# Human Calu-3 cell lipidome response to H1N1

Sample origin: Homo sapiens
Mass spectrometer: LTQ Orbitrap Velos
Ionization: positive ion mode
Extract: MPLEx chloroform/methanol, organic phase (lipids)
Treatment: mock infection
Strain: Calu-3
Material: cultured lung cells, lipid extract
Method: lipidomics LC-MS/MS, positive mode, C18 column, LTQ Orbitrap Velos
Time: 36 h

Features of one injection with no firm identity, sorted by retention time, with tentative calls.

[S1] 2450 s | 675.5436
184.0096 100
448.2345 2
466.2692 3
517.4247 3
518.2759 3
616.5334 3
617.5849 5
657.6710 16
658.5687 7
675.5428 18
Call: Best ion formula, uncertain: C37H76N2O6P+. This scan alone may not settle the call.

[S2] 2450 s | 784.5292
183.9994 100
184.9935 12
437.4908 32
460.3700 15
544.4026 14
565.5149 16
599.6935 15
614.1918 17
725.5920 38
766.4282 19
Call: Best ion formula, uncertain: C48H70N3O6+. This ion alone may not settle the call.

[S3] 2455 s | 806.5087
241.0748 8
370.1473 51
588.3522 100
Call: Likely formula C48H69N3O6 ([M+Na]+, ion C48H69N3NaO6+). This scan alone may not settle the call. Confidence 0.75.
Assigned peaks: 370.1473 = C27H18N2+• | 588.3522 = C34H49N2NaO5+•
Candidates for C48H69N3O6 [M+Na]+, with the chance of each: Irganox 3114, CC(C)(C)c1cc(Cn2c(=O)n(Cc3cc(C(C)(C)C)c(O)c(C(C)(C)C)c3)c(=O)n(Cc3cc(C(C)(C)C)c(O)c(C(C)(C)C)c3)c2=O)cc(C(C)(C)C)c1O (30%) | none of these (70%)

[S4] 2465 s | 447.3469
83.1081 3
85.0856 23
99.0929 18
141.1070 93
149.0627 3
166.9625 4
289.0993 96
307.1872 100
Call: Likely formula C28H46O4 ([M+H]+, ion C28H47O4+). Some main peaks are unassigned, so the spectrum may be mixed.

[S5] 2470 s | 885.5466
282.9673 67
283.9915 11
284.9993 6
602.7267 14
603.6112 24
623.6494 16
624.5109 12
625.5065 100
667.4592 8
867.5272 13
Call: A weak lead: PI 36:2, C45H83O13P, [M+Na]+.

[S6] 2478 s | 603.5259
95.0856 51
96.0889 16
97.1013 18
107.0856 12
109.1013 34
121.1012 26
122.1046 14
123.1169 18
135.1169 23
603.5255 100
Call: Best ion formula, uncertain: C39H69O4+.

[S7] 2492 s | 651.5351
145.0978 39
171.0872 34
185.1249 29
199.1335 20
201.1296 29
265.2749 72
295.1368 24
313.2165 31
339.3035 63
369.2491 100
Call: Best ion formula, uncertain: C43H71O4+. This scan alone may not settle the call.

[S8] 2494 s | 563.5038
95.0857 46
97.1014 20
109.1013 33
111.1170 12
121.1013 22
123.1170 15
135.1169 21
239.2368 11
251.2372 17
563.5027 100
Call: Best ion formula, uncertain: C36H67O4+.
Assigned peaks: 95.0857 = C7H11+ | 97.1014 = C7H13+ | 109.1013 = C8H13+ | 111.1170 = C8H15+ | 121.1013 = C9H13+ | 123.1170 = C9H15+ | 135.1169 = C10H15+ | 239.2368 = C16H31O+ | 251.2372 = C17H31O+ | 563.5027 = C36H67O4+ precursor

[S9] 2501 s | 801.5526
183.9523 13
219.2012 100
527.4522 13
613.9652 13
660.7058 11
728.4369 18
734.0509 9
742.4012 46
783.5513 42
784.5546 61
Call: Best ion formula, uncertain: C48H73N4O6+. This ion alone may not settle the call. Some main peaks are unassigned, so the spectrum may be mixed.

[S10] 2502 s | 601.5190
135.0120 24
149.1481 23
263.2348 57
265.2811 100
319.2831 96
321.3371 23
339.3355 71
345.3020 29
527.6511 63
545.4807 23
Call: Best ion formula, uncertain: C39H69O4+.

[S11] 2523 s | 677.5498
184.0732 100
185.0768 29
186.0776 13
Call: Likely inorganic or metal-containing ion. This scan alone may not settle the call. Confidence 0.69.

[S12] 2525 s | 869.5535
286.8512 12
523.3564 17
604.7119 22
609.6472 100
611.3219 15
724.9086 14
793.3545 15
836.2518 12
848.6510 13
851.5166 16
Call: Best ion formula, uncertain: C47H82O12P+. Some main peaks are unassigned, so the spectrum may be mixed.

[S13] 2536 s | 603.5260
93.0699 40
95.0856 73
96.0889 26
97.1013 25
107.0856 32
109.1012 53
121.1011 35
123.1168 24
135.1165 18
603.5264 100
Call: Best ion formula, uncertain: C39H69O4+.

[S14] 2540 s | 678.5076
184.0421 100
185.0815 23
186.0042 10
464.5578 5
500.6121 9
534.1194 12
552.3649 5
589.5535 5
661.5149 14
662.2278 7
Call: Best ion formula, uncertain: C36H73NO8P+.

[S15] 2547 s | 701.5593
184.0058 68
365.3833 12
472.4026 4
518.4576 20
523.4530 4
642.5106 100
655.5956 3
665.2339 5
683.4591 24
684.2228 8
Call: A weak lead: SM 34:2;O2, C39H77N2O6P, [M+H]+. This scan alone may not settle the call. Confidence 0.69.
Assigned peaks: 518.4576 = C33H60NO3+ | 523.4530 = C36H59O2+

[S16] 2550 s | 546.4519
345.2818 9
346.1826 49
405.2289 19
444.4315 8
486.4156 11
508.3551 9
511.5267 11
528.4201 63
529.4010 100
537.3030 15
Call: Best ion formula, uncertain: C34H60NO4+. This scan alone may not settle the call.

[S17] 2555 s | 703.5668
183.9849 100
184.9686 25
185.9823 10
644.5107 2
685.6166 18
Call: Best ion formula, uncertain: C39H78N2O6P+. The selected precursor is its M+2 isotope peak.

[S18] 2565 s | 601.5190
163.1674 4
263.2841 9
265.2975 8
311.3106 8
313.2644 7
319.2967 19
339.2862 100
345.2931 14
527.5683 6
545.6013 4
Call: Best ion formula, uncertain: C39H69O4+.

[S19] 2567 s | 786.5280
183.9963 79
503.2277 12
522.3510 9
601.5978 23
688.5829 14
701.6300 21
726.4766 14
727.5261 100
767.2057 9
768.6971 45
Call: Best ion formula, uncertain: C42H77NO10P+.

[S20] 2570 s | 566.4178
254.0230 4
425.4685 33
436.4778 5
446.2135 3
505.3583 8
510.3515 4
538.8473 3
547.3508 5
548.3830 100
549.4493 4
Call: Best ion formula, uncertain: C29H61NO7P+. Confidence 0.55.

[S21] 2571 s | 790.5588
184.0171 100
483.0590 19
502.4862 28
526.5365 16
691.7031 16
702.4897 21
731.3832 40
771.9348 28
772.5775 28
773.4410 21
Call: Best ion formula, uncertain: C42H81NO10P+. This scan alone may not settle the call.

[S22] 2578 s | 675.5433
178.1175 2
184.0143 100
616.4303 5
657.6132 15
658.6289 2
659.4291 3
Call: Best ion formula, uncertain: C37H76N2O6P+. This scan alone may not settle the call.

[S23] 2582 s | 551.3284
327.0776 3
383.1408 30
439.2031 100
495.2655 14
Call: [M+H]+ of C34H47O4P; best candidate, uncertain: bis(2,4-ditert-butylphenyl) phenyl phosphate, CC(C)(C)c1ccc(OP(=O)(Oc2ccccc2)Oc2ccc(C(C)(C)C)cc2C(C)(C)C)c(C(C)(C)C)c1. Confidence 0.55.
Assigned peaks: 383.1408 = C22H24O4P+ | 439.2031 = C26H32O4P+ | 495.2655 = C30H40O4P+
Candidates for C34H47O4P [M+H]+, with the chance of each: bis(2,4-ditert-butylphenyl) phenyl phosphate, CC(C)(C)c1ccc(OP(=O)(Oc2ccccc2)Oc2ccc(C(C)(C)C)cc2C(C)(C)C)c(C(C)(C)C)c1 (55%) | none of these (45%)

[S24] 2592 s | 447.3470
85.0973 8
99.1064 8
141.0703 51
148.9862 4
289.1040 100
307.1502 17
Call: Best ion formula, uncertain: C28H47O4+. This scan alone may not settle the call. Some main peaks are unassigned, so the spectrum may be mixed.

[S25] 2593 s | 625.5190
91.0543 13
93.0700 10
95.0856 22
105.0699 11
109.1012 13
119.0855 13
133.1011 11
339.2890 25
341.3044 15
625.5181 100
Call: Best ion formula, uncertain: C41H69O4+.
Assigned peaks: 91.0543 = C7H7+ | 93.0700 = C7H9+ | 95.0856 = C7H11+ | 105.0699 = C8H9+ | 109.1012 = C8H13+ | 119.0855 = C9H11+ | 133.1011 = C10H13+ | 339.2890 = C21H39O3+ | 341.3044 = C21H41O3+ | 625.5181 = C41H69O4+ precursor

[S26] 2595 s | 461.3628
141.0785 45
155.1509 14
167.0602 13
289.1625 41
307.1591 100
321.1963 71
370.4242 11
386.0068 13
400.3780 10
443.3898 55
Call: Best ion formula, uncertain: C29H49O4+. This scan alone may not settle the call. Some main peaks are unassigned, so the spectrum may be mixed.

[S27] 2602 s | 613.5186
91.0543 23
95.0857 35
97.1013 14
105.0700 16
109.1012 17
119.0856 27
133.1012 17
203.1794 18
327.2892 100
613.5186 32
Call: Best ion formula, uncertain: C40H69O4+.
Assigned peaks: 91.0543 = C7H7+ | 95.0857 = C7H11+ | 97.1013 = C7H13+ | 105.0700 = C8H9+ | 109.1012 = C8H13+ | 119.0856 = C9H11+ | 133.1012 = C10H13+ | 203.1794 = C15H23+ | 327.2892 = C20H39O3+ | 613.5186 = C40H69O4+ precursor

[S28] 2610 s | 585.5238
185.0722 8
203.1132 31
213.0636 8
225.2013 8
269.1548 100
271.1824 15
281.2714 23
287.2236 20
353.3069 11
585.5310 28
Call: Best ion formula, uncertain: C39H69O3+. This scan alone may not settle the call.

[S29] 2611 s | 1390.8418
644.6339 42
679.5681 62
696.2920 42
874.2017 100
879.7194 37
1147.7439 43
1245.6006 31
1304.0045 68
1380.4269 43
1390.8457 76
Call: Composition C66H124N3O27+; not identified further. This ion alone may not settle the call. Some main peaks are unassigned, so the spectrum may be mixed.

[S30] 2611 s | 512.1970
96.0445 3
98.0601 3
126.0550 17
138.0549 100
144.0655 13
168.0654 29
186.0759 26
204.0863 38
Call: [M+H-H2O]+ of C20H35NO15; a weak lead is globo-H, CC(=O)NC1C(O)OC(CO)C(O)C1OC1OC(CO)C(O)C(O)C1OC1OC(C)C(O)C(O)C1O or something close to it. Confidence 0.52.
Assigned peaks: 126.0550 = C6H8NO2+ | 138.0549 = C7H8NO2+ | 144.0655 = C6H10NO3+ | 168.0654 = C8H10NO3+ | 186.0759 = C8H12NO4+ | 204.0863 = C8H14NO5+
Candidates for C20H35NO15 [M+H-H2O]+, with the chance of each: globo-H, CC(=O)NC1C(O)OC(CO)C(O)C1OC1OC(CO)C(O)C(O)C1OC1OC(C)C(O)C(O)C1O (31%) | Glycan Le-X Trisaccharide, CC(=O)NC1C(O)OC(CO)C(OC2OC(CO)C(O)C(O)C2O)C1OC1OC(C)C(O)C(O)C1O (8%) | Glycan Le-A Trisaccharide, CC(=O)NC1C(O)OC(CO)C(OC2OC(C)C(O)C(O)C2O)C1OC1OC(CO)C(O)C(O)C1O (6%) | none of these (55%)
